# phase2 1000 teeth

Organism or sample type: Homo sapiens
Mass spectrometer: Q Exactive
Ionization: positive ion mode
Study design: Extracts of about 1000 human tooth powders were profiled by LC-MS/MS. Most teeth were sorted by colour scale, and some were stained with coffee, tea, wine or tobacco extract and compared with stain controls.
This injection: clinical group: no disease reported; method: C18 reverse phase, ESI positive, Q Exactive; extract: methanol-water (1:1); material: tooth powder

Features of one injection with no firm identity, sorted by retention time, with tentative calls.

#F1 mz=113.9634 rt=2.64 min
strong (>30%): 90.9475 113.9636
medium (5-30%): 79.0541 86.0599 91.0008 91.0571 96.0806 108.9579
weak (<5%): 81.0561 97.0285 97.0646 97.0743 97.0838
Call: No confident match or formula.

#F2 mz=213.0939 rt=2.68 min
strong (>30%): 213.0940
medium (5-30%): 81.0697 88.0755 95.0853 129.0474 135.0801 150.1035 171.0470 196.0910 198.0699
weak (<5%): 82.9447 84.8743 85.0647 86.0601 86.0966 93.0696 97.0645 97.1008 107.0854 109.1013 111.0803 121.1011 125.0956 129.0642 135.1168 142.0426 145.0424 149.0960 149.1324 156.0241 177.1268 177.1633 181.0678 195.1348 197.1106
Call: Likely formula C11H16O2S ([M+H]+, ion C11H17O2S+). (p = 0.96).
Assigned peaks: 213.0940 = C11H17O2S+ (precursor); 198.0699 = C10H14O2S+•; 196.0910 = C11H16OS+•; 181.0678 = C10H13OS+ loss of CH4O; 171.0470 = C8H11O2S+ loss of C3H6; 150.1035 = C10H14O+•; 149.1324 = C11H17+ loss of O2S; 149.0960 = C10H13O+ loss of CH4OS; 135.1168 = C10H15+ loss of CH2O2S; 135.0801 = C9H11O+ loss of C2H6OS; 125.0956 = C8H13O+ loss of C3H4OS; 121.1011 = C9H13+ loss of C2H4O2S; 111.0803 = C7H11O+; 109.1013 = C8H13+; 107.0854 = C8H11+; 97.1008 = C7H13+; 97.0645 = C6H9O+; 95.0853 = C7H11+; 93.0696 = C7H9+; 85.0647 = C5H9O+; 81.0697 = C6H9+

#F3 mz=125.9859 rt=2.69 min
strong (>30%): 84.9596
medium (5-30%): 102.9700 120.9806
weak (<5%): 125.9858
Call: Reads as calcium adduct ion (CaC3H4NO2+). (p = 0.65)

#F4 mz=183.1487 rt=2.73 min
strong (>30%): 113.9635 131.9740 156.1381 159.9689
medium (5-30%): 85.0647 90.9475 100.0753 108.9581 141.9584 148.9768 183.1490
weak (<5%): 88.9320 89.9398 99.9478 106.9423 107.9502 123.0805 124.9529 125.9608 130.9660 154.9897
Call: Ion formula C10H19N2O+; adduct and structure open. A better scan would help confirm this. Much of the strong signal is not assigned to this ion.

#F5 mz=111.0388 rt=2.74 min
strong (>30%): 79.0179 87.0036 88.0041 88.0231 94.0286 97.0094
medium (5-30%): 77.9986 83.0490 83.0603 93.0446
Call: Not annotated.

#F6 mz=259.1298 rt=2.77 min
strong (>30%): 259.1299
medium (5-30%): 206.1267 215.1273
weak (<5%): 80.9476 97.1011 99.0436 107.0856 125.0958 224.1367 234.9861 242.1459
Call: Tentative composition C14H20NaO3+. Another ion of the same compound would help confirm this.

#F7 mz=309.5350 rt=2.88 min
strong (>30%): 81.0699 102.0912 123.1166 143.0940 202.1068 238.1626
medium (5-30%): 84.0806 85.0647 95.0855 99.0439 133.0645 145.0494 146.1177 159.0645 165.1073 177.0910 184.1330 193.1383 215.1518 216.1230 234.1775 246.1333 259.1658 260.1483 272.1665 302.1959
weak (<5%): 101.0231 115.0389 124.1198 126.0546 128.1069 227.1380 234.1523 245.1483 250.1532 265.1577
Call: Fragments with one fitting formula: 102.0912 C5H12NO+, 99.0439 C5H7O2+, 95.0855 C7H11+, 85.0647 C5H9O+, 84.0806 C5H10N+, 81.0699 C6H9+. Possible markers: 84.0806 (lysine or pipecolate immonium).

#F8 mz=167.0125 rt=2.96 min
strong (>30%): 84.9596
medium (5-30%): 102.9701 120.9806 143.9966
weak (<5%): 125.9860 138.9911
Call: Likely inorganic or metal-containing ion. (p = 0.80)

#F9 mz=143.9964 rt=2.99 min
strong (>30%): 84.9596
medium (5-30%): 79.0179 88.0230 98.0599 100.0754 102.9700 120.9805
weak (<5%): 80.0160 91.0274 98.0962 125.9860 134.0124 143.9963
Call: Reads as calcium adduct ion (CaC3H6NO3+). (p = 0.58)

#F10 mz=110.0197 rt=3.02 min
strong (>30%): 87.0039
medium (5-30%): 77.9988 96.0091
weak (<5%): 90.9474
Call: Reads as magnesium adduct ion (MgC2H4N3O+). (p = 0.92)

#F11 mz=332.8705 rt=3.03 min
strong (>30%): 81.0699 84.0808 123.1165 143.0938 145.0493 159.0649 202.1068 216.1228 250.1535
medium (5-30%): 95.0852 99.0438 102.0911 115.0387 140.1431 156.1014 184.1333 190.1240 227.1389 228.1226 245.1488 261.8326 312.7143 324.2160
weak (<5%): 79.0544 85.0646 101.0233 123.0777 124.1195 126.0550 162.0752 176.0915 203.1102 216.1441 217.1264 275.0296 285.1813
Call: Fragments with one fitting formula: 123.1165 C9H15+, 115.0387 C5H7O3+, 102.0911 C5H12NO+, 99.0438 C5H7O2+, 95.0852 C7H11+, 84.0808 C5H10N+, 81.0699 C6H9+. Possible markers: 84.0808 (lysine or pipecolate immonium).

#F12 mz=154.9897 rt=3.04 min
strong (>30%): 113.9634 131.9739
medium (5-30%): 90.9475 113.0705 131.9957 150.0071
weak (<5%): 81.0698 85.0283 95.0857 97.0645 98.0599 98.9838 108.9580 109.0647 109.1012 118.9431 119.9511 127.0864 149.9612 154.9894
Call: Likely inorganic or metal-containing ion. (p = 0.80)

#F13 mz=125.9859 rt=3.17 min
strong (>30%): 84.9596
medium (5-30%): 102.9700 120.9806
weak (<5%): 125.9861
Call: Reads as calcium adduct ion (CaC3H4NO2+). (p = 0.65)

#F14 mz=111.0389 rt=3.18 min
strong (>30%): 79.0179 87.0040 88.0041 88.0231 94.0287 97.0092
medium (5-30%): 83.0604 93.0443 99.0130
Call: Unassigned.

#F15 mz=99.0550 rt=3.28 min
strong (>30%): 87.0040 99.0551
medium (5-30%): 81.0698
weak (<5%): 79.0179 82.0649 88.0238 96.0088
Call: Likely formula C4H6N2O ([M+H]+, ion C4H7N2O+).

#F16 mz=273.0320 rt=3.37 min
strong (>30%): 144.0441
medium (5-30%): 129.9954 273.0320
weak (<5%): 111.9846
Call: [M+H]+ of C13H8N2O3S, probably Indolokine A5, O=C(O)c1csc(C(=O)c2c[nH]c3ccccc23)n1. Class: Indoles and derivatives. (p = 0.73).
Assigned peaks: 273.0320 = C13H9N2O3S+ (precursor); 144.0441 = C9H6NO+; 129.9954 = C4H4NO2S+
Possible structures for C13H8N2O3S [M+H]+ (probability): 0.73 Indolokine A5, O=C(O)c1csc(C(=O)c2c[nH]c3ccccc23)n1; 0.03 1H-indole-3-carbonyl 1,3-thiazole-4-carboxylate, O=C(OC(=O)c1c[nH]c2ccccc12)c1cscn1; 0.24 none of these
